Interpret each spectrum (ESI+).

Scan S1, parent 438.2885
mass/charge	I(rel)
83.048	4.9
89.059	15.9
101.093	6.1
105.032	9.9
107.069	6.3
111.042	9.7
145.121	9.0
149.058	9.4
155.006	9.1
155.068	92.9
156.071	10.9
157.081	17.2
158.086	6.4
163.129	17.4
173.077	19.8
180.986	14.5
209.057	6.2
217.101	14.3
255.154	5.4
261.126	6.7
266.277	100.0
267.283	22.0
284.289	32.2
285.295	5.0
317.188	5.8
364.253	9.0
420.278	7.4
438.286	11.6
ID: Fragments with one fitting formula: 107.069 C4H11O3+, 89.059 C4H9O2+. Commonly read as 89.059 (polyethylene glycol unit), though other structures fit. No confident formula. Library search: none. It comes off at 6.7 min.

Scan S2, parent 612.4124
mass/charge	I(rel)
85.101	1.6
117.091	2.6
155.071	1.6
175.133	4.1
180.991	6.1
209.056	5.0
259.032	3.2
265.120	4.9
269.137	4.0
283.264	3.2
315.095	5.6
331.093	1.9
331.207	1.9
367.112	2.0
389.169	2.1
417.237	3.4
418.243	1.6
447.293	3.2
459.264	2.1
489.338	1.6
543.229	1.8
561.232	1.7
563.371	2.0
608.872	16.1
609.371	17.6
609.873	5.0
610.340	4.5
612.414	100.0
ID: Fragments with one fitting formula: 85.101 C6H13+. No confident formula. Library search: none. It comes off at 8.4 min.

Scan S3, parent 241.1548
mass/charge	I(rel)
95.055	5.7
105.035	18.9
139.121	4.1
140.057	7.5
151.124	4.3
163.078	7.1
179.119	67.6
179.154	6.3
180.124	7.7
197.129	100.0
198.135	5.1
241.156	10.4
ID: Ranked ion formulas (unconfirmed): C12H21N2O3+, score 0.76. The first would be C12H20N2O3 as [M+H]+. Under C12H21N2O3+: main product ions: 197.129 C10H17N2O2+, 179.154 C11H19N2+, 179.119 C10H15N2O+, 151.124 C9H15N2+, 105.035 C7H5O+. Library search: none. It comes off at 1.5 min.

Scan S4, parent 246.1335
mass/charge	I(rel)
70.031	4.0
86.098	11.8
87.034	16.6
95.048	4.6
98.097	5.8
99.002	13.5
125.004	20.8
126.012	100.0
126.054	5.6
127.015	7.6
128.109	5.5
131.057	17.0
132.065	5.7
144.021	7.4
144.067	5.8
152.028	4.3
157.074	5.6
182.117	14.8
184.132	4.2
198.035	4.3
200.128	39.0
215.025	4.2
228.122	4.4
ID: Composition C11H20NO5+; not identified further. This scan alone may not settle the call. Some main peaks are unassigned, so the spectrum may be mixed. It comes off at 0.4 min.

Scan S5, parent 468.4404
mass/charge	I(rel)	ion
98.984	6.1
102.092	11.6	C5H12NO+
123.117	5.0	C9H15+
187.036	8.3
311.293	63.1	C20H39O2+
312.296	17.4
328.320	21.4	C20H42NO2+
329.327	4.4
368.351	100.0	C23H46NO2+
369.356	27.3
412.369	4.0
465.335	6.4
466.342	4.5
466.532	9.1
468.439	74.8	precursor
ID: [M+H]+ of C29H57NO3; a weak lead is CCCCCCCCCCCCCCCCCC(=O)OCCN1C(C)(C)CC(O)CC1(C)C or something close to it. It comes off at 8.6 min.
Chance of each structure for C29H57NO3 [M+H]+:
CCCCCCCCCCCCCCCCCC(=O)OCCN1C(C)(C)CC(O)CC1(C)C (0.61)
other (0.39)

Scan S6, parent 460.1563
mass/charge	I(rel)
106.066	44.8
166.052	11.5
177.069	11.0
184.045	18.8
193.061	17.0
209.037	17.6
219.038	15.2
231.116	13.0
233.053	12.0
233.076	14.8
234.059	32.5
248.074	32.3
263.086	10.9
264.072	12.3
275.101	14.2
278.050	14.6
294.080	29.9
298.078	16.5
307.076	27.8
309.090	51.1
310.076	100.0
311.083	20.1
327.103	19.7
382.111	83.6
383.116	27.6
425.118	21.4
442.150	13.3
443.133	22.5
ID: Mass differences fit NH3 to 443.133, H2O to 442.150, H2O + NH3 to 425.118, C6H6 to 382.111. Ranked ion formulas (unconfirmed): C18H26N3O11+, score 0.74; C22H26N3O6S+, score 0.11. The first would be C18H25N3O11 as [M+H]+. Under C18H26N3O11+: fragments: 443.133 C18H23N2O11+, 442.150 C18H24N3O10+, 425.118 C18H21N2O10+, 327.103 C10H19N2O10+, 310.076 C10H16NO10+, 309.090 C17H13N2O4+, 307.076 C10H15N2O9+, 298.078 C9H16NO10+, 264.072 C9H14NO8+, 263.086 C9H15N2O7+, 234.059 C3H12N3O9+, 233.076 C8H13N2O6+, 233.053 C5H13O10+, 193.061 C9H9N2O3+, 184.045 C4H10NO7+, 177.069 C14H9+, 166.052 C8H8NO3+, 106.066 C7H8N+. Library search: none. It comes off at 2.8 min.

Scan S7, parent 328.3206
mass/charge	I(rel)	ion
62.063	13.2
71.088	11.3
81.070	9.4	C6H9+
83.085	5.7	C6H11+
85.102	18.8	C6H13+
95.086	20.8	C7H11+
105.034	9.7
109.102	9.6	C8H13+
149.058	14.8
186.220	4.9
310.309	100.0	C20H40NO+ loss of H2O
311.295	64.9	C20H39O2+ loss of NH3
312.300	8.2
326.201	5.0
326.376	17.1
328.319	13.6	precursor
ID: [M+H]+ of C20H41NO2; probably NAE 18:0, CCCCCCCCCCCCCCCCCC(=O)NCCO or a near isomer. Class: Organonitrogen compounds. It comes off at 8.2 min.
Chance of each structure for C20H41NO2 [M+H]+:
NAE 18:0, CCCCCCCCCCCCCCCCCC(=O)NCCO (0.78)
other (0.22)

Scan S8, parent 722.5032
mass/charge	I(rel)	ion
85.102	11.7	C6H13+
89.061	57.6	C4H9O2+
121.065	18.4	C8H9O+
131.070	10.3	C6H11O3+
133.086	100.0	C6H13O3+
147.081	15.8	C10H11O+
149.096	13.7	C10H13O+
165.092	25.4	C10H13O2+
166.093	10.8
175.099	13.7
177.112	57.0	C8H17O4+
184.073	26.9
209.116	13.0	C12H17O3+
221.139	15.0	C10H21O5+
247.204	57.0	C17H27O+
248.209	11.9
261.220	10.3	C18H29O+
273.222	9.3	C19H29O+
291.232	80.4	C19H31O2+
292.233	15.4
335.260	13.5	C21H35O3+
365.135	24.8
379.151	38.9
385.176	16.2
407.201	9.8
705.474	25.6	C37H69O12+ loss of NH3
720.429	10.1
722.502	46.0	precursor
ID: [M+NH4]+ of C37H68O12; a weak lead is CCCCCCCCCc1ccc(OCCOCCOCCOCCOCCOCCOCCOCCOCCOCCOCCO)cc1 or something close to it. It comes off at 7.1 min.
Chance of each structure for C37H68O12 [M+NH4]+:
CCCCCCCCCc1ccc(OCCOCCOCCOCCOCCOCCOCCOCCOCCOCCOCCO)cc1 (0.27)
CCCCCCC(C)(C)c1ccc(OCCOCCOCCOCCOCCOCCOCCOCCOCCOCCOCCO)cc1 (0.14)
CCC(C)CCC(CC)c1ccc(OCCOCCOCCOCCOCCOCCOCCOCCOCCOCCOCCO)cc1 (0.03)
other (0.56)

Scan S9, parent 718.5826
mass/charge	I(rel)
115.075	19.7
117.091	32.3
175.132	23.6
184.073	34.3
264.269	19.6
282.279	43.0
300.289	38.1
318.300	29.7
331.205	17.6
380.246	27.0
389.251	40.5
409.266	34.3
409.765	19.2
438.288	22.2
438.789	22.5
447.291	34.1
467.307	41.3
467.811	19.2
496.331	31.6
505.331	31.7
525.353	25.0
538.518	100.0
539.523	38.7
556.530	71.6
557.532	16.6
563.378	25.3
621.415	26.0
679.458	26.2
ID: Mass differences fit C6H10O5 to 556.530, C6H12O6 to 538.518. Ranked ion formulas (unconfirmed): C40H80NO9+, score 0.30. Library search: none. It comes off at 9.6 min.

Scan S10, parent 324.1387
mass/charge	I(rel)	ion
87.027	9.1	C4H7S+
91.055	14.2	C7H7+ benzyl/tropylium
100.042	10.1
105.032	7.9
106.065	88.9	C7H8N+ (piece *C(N)c1ccccc1)
114.038	35.9	C5H8NS+
128.054	51.1	C6H10NS+
130.067	14.0	C9H8N+
132.081	17.9	C9H10N+
134.059	20.6	C8H8NO+ (piece *C(=O)C(N)c1ccccc1)
143.067	10.9
146.061	11.8	C9H8NO+
147.093	37.6	C9H11N2+
158.060	10.6	C10H8NO+
160.044	100.0	C6H10NO2S+ (piece *C1NC(C(=O)O)C(C)(C)S1)
162.038	7.5	C9H8NS+
164.052	15.1	C9H10NS+
174.059	60.5	C7H12NO2S+ (piece *CC1NC(C(=O)O)C(C)(C)S1)
175.087	40.5	C10H11N2O+
189.071	55.4	C7H13N2O2S+ (piece *NCC1NC(C(=O)O)C(C)(C)S1)
190.075	9.8
215.023	7.5
216.087	19.5	C13H14NS+
261.107	16.2	C14H17N2OS+ loss of CH5NO2
262.089	13.6	C14H16NO2S+ loss of CH6N2O
279.112	8.8
307.110	29.6	C15H19N2O3S+ loss of NH3
324.135	8.0	precursor
ID: [M+H]+ of C15H21N3O3S, probably CC1(C)SC(CNC(=O)C(N)c2ccccc2)NC1C(=O)O. It comes off at 1.8 min.
Chance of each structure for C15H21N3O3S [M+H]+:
CC1(C)SC(CNC(=O)C(N)c2ccccc2)NC1C(=O)O (0.77)
other (0.23)

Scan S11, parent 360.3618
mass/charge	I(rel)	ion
91.055	56.3	C7H7+
92.059	5.0
105.034	17.4
163.076	22.2
268.299	79.2	C18H38N+ loss of C7H8
269.303	11.5
360.362	100.0	precursor
ID: [M]+ of C25H46N: Cetalkonium, CCCCCCCCCCCCCCCC[N+](C)(C)Cc1ccccc1, or an isomer much like it. Class: Benzene and substituted derivatives. This scan alone may not settle the call. It comes off at 8.3 min.
Chance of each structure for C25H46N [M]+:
Cetalkonium, CCCCCCCCCCCCCCCC[N+](C)(C)Cc1ccccc1 (0.90)
other (0.10)

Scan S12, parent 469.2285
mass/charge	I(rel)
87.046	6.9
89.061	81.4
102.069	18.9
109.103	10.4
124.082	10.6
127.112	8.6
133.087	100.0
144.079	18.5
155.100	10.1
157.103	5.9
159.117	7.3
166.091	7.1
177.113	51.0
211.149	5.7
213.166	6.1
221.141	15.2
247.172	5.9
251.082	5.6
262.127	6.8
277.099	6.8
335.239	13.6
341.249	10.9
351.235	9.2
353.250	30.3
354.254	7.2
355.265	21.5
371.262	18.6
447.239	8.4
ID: Fragments with one fitting formula: 109.103 C8H13+, 89.061 C4H9O2+, 87.046 C4H7O2+. Commonly read as 89.061 (polyethylene glycol unit), though other structures fit. No confident formula. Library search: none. It comes off at 3.8 min.

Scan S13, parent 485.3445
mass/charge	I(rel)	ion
85.102	2.0	C6H13+
89.062	10.7
105.034	1.6	C7H5O+
113.131	1.1	C8H17+
121.066	6.3	C8H9O+
133.086	14.0
134.090	1.4
135.117	1.4	C10H15+
147.079	2.8	C10H11O+
165.092	3.4	C10H13O2+
177.112	4.8
183.115	1.3
195.124	1.2	C8H19O5+
247.205	4.5	C17H27O+
265.141	1.2
283.172	3.0
289.164	2.3	C14H25O6+
291.230	2.2	C19H31O2+
305.167	2.5
333.190	2.1	C16H29O7+
334.185	1.2
375.194	1.5
417.208	1.4
465.387	1.6
482.287	1.7
482.784	1.6
483.285	1.1
485.344	100.0	precursor
ID: Best ion formula, uncertain: C27H49O7+. It comes off at 7.2 min.
Chance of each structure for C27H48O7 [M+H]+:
CCCCCCCCCc1ccc(OCCOCCOCCOCCOCCOCCO)cc1 (0.49)
other (0.51)

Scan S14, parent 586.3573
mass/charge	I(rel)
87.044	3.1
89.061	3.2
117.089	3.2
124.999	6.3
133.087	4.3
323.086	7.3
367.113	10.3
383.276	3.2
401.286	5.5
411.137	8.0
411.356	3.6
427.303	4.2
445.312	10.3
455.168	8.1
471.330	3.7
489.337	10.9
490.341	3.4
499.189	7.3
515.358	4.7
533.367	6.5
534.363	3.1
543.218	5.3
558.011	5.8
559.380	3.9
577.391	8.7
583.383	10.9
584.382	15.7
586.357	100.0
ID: Mass differences fit C8H13NO5 to 383.276. Fragments with one fitting formula: 89.061 C4H9O2+, 87.044 C4H7O2+. Commonly read as 89.061 (polyethylene glycol unit), though other structures fit. No confident formula. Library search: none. It comes off at 8.4 min.

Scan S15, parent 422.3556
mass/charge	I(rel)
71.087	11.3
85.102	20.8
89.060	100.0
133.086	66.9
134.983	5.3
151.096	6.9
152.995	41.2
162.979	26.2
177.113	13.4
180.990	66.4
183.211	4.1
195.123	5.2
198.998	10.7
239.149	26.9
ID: Fragments with one fitting formula: 89.060 C4H9O2+, 85.102 C6H13+, 71.087 C5H11+. Commonly read as 89.060 (polyethylene glycol unit), though other structures fit. No confident formula. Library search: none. It comes off at 7.6 min.

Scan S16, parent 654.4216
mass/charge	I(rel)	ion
126.055	45.7	C6H8NO2+
138.055	36.4	C7H8NO2+
144.066	12.7	C6H10NO3+
168.065	24.5	C8H10NO3+
186.076	27.7	C8H12NO4+
204.087	100.0	C8H14NO5+
205.090	10.4
337.104	16.2
338.109	4.3
397.310	10.8	C27H41O2+
ID: C35H60NO10+; most likely C35H59NO10 as [M+H]+. No structure assigned. It comes off at 5.1 min.

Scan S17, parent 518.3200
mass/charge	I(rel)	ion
87.046	23.9
89.061	39.0	C4H9O2+
103.040	100.0	C4H7O3+
119.086	10.9	C9H11+
125.099	10.4
131.071	13.9	C6H11O3+
133.088	73.6	C6H13O3+
147.066	29.9	C6H11O4+
162.022	14.8
175.098	27.7	C8H15O4+
177.113	21.9	C8H17O4+
181.050	10.3	C9H9O4+
182.054	12.7
191.096	14.5
221.142	11.5
233.083	11.0	C13H13O4+
265.142	11.1	C15H21O4+
273.096	12.7	C12H17O7+
279.127	17.7
281.139	20.5	C15H21O5+
283.155	10.2	C15H23O5+
301.112	9.9	C10H21O10+
337.108	18.8
473.264	32.6	C20H41O12+ loss of C2H7N
474.274	12.6
497.221	9.4
515.233	13.1
518.323	38.1	precursor
ID: C22H48NO12+; most likely C22H44O12 as [M+NH4]+. No structure assigned. Class: Carboxylic acids and derivatives. This scan alone may not settle the call. It comes off at 3.2 min.
Chance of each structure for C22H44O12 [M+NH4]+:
CCOC(=O)COCCOCCOCCOCCOCCOCCOCCOCCOCCO (in silico) (0.16)
COC(=O)CCOCCOCCOCCOCCOCCOCCOCCOCCOCCO (0.03)
other (0.81)

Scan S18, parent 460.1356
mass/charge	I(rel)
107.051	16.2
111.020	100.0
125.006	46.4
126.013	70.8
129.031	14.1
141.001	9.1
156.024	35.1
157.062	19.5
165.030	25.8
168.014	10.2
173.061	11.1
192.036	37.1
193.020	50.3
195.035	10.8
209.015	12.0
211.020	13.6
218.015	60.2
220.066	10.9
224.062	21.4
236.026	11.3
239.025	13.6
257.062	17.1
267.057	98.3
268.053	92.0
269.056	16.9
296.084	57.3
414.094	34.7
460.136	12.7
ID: Mass differences fit C2H6O to 414.094. Ranked ion formulas (unconfirmed): C22H26N3O4S2+, score 0.20. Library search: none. It comes off at 4.1 min.

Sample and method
Organism or sample type: Homo sapiens
Acquired on: maXis
Preparation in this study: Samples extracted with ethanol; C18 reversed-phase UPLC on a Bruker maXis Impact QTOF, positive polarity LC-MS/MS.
Material: feces
Clinical group: healthy late preterm infant
Method: C18 RP-UPLC maXis Impact positive mode
Keywords: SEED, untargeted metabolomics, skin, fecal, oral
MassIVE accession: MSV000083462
